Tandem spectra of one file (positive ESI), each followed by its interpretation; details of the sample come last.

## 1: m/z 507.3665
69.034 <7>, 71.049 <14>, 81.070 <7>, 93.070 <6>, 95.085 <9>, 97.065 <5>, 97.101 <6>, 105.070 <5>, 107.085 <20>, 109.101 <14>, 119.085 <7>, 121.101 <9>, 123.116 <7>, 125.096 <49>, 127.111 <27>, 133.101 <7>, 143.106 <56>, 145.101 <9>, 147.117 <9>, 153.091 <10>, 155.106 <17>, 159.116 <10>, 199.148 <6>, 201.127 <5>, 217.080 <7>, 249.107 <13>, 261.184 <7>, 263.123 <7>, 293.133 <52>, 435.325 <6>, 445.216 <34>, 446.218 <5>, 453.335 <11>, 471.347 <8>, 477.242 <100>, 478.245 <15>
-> Losses from the precursor: 3 H2O to 453.335. Composition C30H51O6+; not identified further. Eluted at 4.6 min.

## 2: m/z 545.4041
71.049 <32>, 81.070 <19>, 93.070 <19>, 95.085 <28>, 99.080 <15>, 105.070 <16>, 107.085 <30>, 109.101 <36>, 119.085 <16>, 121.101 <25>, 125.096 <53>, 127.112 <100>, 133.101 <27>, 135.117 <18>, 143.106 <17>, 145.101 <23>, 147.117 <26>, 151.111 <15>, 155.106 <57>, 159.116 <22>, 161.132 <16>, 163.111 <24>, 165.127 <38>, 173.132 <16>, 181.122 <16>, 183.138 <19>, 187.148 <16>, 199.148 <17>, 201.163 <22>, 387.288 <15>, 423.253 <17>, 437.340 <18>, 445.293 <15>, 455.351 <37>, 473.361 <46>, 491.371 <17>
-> Best ion formula, uncertain: C30H57O8+. Another ion of the same compound would help confirm this. Eluted at 4.6 min.

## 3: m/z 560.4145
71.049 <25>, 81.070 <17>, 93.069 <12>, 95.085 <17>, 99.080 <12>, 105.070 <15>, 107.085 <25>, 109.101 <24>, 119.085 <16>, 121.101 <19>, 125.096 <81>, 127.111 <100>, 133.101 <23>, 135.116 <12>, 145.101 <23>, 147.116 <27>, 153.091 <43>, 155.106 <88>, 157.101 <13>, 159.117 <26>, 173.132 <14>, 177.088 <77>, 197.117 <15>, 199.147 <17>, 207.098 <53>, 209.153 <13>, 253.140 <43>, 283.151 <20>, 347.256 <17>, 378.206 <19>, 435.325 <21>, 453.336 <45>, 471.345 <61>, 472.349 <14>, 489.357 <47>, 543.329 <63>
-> Best ion formula, uncertain: C30H58NO8+. This spectrum alone may not be enough to confirm it. Eluted at 4.6 min.

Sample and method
Organism or sample type: Alternaria
Instrument: Q Exactive
Study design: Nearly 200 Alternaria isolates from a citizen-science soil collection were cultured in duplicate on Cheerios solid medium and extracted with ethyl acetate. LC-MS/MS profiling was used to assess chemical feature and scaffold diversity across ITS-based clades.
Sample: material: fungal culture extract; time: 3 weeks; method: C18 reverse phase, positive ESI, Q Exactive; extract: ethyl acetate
Project: Chemical and Genetic Fungal Diversity
MassIVE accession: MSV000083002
